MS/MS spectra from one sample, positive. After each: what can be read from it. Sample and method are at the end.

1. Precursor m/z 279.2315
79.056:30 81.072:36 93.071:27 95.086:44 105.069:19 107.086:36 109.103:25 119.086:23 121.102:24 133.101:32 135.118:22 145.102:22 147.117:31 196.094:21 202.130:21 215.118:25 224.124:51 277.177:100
The ion is C18H31O2+. It comes off at 323 s.
Peak formulas, by exact mass: 79.056 C6H7+ | 81.072 C6H9+ loss of C12H22O2 | 93.071 C7H9+ loss of C11H22O2 | 95.086 C7H11+ loss of C11H20O2 | 105.069 C8H9+ loss of C10H22O2 | 107.086 C8H11+ loss of C10H20O2 | 109.103 C8H13+ loss of C10H18O2 | 119.086 C9H11+ loss of C9H20O2 | 121.102 C9H13+ loss of C9H18O2 | 133.101 C10H13+ loss of C8H18O2 | 135.118 C10H15+ loss of C8H16O2 | 145.102 C11H13+ loss of C7H18O2 | 147.117 C11H15+ loss of C7H16O2

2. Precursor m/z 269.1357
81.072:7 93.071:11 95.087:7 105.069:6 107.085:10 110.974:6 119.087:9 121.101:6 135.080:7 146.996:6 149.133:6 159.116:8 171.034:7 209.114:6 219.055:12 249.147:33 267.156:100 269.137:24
Ion formula probably C14H21O5+. A better scan would help confirm this. Much of the strong signal is not assigned to this ion. It comes off at 322 s.

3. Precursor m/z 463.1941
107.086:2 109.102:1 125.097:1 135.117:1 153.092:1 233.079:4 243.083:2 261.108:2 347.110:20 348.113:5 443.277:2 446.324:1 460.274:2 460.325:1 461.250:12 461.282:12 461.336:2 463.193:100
The ion is C22H32NaO9+. A better scan would help confirm this. It comes off at 318 s.

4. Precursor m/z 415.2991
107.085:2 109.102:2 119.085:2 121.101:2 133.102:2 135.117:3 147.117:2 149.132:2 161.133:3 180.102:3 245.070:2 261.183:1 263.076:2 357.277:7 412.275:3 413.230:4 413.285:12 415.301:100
Small ions: 109.102 C8H13+. No formula scored well. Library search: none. It comes off at 331 s.

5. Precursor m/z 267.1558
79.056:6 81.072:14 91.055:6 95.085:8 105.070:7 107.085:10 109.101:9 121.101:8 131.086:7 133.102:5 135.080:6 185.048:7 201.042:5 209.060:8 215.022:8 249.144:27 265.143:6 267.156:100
Losses from the precursor: H2O to 249.144. Ranked ion formulas (unconfirmed): C10H23N2O6+ (76% of fragment height). The first would be C10H22N2O6 as [M+H]+. Assuming C10H23N2O6+: fragments: 249.144 C10H21N2O5+, 135.080 C9H11O+, 121.101 C9H13+, 109.101 C8H13+, 107.085 C8H11+, 105.070 C8H9+, 95.085 C7H11+, 91.055 C7H7+, 81.072 C6H9+, 79.056 C6H7+. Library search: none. It comes off at 331 s.

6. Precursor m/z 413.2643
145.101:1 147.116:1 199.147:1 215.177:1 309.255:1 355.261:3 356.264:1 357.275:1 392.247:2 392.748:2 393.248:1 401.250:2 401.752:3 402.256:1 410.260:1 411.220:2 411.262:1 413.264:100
[M+Na]+ of C24H38O4; best candidate, uncertain: 12-Ketolithocholic acid, CC(CCC(=O)O)C1CCC2C3CCC4CC(O)CCC4(C)C3CC(=O)C12C. It comes off at 336 s.

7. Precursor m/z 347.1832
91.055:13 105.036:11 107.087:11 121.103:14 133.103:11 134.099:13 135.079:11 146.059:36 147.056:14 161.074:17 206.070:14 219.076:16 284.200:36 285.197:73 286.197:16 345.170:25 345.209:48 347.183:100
Ion formula probably C20H27O5+. A better scan would help confirm this. It comes off at 317 s.

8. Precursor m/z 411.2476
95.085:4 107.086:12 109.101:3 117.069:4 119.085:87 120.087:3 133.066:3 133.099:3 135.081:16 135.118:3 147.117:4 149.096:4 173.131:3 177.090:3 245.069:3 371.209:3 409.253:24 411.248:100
Ion C24H36NaO4+, likely [M+Na]+ of C24H36O4; structure open. Class: Steroids and steroid derivatives. A better scan would help confirm this. It comes off at 344 s.
Possible structures for C24H36O4 [M+Na]+ (probability): 3,12-Diketocholanic acid, CC(CCC(=O)O)C1CCC2C3CCC4CC(=O)CCC4(C)C3CC(=O)C12C: 0.33 | 3,7-Diketocholanic acid, CC(CCC(=O)O)C1CCC2C3C(=O)CC4CC(=O)CCC4(C)C3CCC12C: 0.04 | other: 0.63
Peak formulas, by exact mass: 107.086 C8H11+ | 135.081 C9H11O+ | 147.117 C11H15+ | 411.248 precursor

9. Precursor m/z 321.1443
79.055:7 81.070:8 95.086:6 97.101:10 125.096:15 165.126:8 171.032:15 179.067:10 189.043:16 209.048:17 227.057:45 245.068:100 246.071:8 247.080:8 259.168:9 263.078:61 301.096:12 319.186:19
Small ions: 97.101 C7H13+. Ranked ion formulas (unconfirmed): C16H21N2O5+ (76% of fragment height). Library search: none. It comes off at 348 s.

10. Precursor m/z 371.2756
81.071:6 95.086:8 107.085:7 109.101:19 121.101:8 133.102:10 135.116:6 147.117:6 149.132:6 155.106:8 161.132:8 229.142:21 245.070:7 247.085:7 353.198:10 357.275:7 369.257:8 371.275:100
Small ions: 81.071 C6H9+. No formula scored well. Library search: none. It comes off at 330 s.

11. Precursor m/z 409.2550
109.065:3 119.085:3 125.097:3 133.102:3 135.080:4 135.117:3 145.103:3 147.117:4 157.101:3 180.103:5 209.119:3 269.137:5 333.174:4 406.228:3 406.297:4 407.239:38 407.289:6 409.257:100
Ranked ion formulas (unconfirmed): C18H37N2O8+ (81% of fragment height). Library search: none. It comes off at 320 s.

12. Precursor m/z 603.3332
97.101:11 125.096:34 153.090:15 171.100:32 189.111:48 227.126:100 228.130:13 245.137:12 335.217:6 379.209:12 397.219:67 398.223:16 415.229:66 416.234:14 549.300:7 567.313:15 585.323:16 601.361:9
Ion formula probably C30H51O12+. It comes off at 347 s.
Peak formulas, by exact mass: 97.101 C7H13+ | 125.096 C8H13O+ | 153.090 C9H13O2+ | 171.100 C9H15O3+ | 189.111 C9H17O4+ | 227.126 C12H19O4+ | 245.137 C12H21O5+ | 379.209 C21H31O6+ | 397.219 C21H33O7+ | 415.229 C21H35O8+ loss of C9H16O4 | 567.313 C30H47O10+ loss of 2 H2O | 585.323 C30H49O11+ loss of H2O

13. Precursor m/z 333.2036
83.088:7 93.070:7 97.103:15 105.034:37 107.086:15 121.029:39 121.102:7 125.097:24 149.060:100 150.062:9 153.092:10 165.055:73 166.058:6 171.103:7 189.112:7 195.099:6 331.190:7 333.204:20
Ion formula probably C20H29O4+. A better scan would help confirm this. It comes off at 313 s.
Peak formulas, by exact mass: 93.070 C7H9+ | 97.103 C7H13+ | 105.034 C7H5O+ | 107.086 C8H11+ | 121.029 C7H5O2+ | 121.102 C9H13+ | 125.097 C8H13O+ | 149.060 C9H9O2+ loss of C11H20O2 | 153.092 C9H13O2+ loss of C11H16O2 | 165.055 C9H9O3+ loss of C11H20O | 171.103 C9H15O3+ loss of C11H14O | 189.112 C9H17O4+ loss of C11H12 | 333.204 precursor

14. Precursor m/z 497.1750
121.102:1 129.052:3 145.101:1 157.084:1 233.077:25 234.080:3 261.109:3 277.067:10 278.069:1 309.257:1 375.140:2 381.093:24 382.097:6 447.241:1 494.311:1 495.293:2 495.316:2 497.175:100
Ion C25H30NaO9+, likely [M+Na]+ of C25H30O9; structure open. It comes off at 339 s.
Peak formulas, by exact mass: 129.052 C4H10NaO3+ | 145.101 C11H13+ | 233.077 C11H14NaO4+ | 261.109 C13H18NaO4+ | 277.067 C12H14NaO6+ | 375.140 C18H24NaO7+ loss of C7H6O2 | 381.093 C19H18NaO7+ loss of C6H12O2 | 497.175 precursor

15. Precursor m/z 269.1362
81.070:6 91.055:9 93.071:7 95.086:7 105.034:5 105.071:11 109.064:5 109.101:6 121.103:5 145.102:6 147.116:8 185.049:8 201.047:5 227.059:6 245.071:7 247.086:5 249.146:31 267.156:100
Small ions: 121.103 C9H13+, 93.071 C7H9+. No formula scored well. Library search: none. It comes off at 318 s.

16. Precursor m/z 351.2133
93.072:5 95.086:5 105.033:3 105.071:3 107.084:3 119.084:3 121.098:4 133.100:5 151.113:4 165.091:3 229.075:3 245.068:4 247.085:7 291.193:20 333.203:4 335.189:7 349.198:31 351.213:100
Losses from the precursor: H2O to 333.203, C2H4O2 to 291.193. Small ions: 93.072 C7H9+. Ranked ion formulas (unconfirmed): C20H31O5+ (74% of fragment height); C15H31N2O7+ (73% of fragment height). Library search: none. It comes off at 328 s.

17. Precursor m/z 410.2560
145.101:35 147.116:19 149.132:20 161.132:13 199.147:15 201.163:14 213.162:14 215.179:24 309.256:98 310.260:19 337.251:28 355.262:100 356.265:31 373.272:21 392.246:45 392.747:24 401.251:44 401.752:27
Losses from the precursor: H2O to 392.246. No formula scored well. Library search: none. It comes off at 339 s.

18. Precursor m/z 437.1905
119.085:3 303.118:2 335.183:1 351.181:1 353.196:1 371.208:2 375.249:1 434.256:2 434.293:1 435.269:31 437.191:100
Ion formula probably C24H30NaO6+. A better scan would help confirm this. It comes off at 344 s.

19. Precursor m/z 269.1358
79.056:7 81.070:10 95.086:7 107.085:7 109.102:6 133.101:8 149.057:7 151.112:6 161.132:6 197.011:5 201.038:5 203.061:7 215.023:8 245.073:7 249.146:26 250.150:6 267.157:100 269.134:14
Small ions: 95.086 C7H11+, 79.056 C6H7+. No formula scored well. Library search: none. It comes off at 319 s.

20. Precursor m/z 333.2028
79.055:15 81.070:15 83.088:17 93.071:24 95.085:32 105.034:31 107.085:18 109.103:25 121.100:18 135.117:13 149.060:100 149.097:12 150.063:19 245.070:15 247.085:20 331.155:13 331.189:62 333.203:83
Ion formula probably C20H29O4+. A better scan would help confirm this. It comes off at 326 s.
Peak formulas, by exact mass: 79.055 C6H7+ | 81.070 C6H9+ | 83.088 C6H11+ | 93.071 C7H9+ | 95.085 C7H11+ | 105.034 C7H5O+ | 107.085 C8H11+ | 109.103 C8H13+ | 121.100 C9H13+ | 135.117 C10H15+ loss of C10H14O4 | 149.060 C9H9O2+ loss of C11H20O2 | 149.097 C10H13O+ loss of C10H16O3 | 333.203 precursor

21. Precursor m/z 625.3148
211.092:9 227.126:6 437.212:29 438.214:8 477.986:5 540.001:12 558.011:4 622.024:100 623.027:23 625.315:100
Ion formula probably C30H50NaO12+. Another ion of the same compound would help confirm this. Much of the strong signal is not assigned to this ion. It comes off at 345 s.

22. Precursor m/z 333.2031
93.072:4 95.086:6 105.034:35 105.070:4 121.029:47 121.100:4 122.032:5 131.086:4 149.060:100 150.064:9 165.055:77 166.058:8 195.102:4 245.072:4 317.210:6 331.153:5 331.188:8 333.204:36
Ranked ion formulas (unconfirmed): C18H30NaO4+ (86% of fragment height). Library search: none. It comes off at 311 s.

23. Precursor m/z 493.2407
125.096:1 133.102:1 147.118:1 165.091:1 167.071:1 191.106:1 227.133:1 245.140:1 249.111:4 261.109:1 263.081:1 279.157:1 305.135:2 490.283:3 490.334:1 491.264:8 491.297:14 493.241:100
Ion formula probably C24H38NaO9+. Another ion of the same compound would help confirm this. It comes off at 316 s.

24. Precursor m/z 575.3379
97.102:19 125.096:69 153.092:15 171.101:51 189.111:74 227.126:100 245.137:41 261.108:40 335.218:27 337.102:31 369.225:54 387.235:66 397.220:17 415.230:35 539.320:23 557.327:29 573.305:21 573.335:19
Ion formula probably C29H51O11+. It comes off at 341 s.
Peak formulas, by exact mass: 97.102 C7H13+ | 125.096 C8H13O+ | 153.092 C9H13O2+ | 171.101 C9H15O3+ | 189.111 C9H17O4+ | 227.126 C12H19O4+ | 245.137 C12H21O5+ | 369.225 C20H33O6+ | 387.235 C20H35O7+ loss of C9H16O4 | 397.220 C21H33O7+ loss of C8H18O4 | 415.230 C21H35O8+ loss of C8H16O3 | 539.320 C29H47O9+ loss of 2 H2O | 557.327 C29H49O10+ loss of H2O

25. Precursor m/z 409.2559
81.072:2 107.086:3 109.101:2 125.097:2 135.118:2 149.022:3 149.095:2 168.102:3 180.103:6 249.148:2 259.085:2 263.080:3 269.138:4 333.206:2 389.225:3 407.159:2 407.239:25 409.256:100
Small ions: 135.118 C10H15+, 81.072 C6H9+. No formula scored well. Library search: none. It comes off at 321 s.

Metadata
Sample origin: Homo sapiens
Acquired on: impact
Study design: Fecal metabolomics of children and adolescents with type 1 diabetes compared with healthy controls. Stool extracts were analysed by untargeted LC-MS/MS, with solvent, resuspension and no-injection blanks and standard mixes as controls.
Run details: clinical group: healthy; method: C18 reverse phase, positive ESI, Bruker Maxis Impact; extract: methanol-water (1:1); material: feces
Data set: SEED Grants - - Fecal
Tags: GNPS, SEED Grants, Metabolomics, Fecal
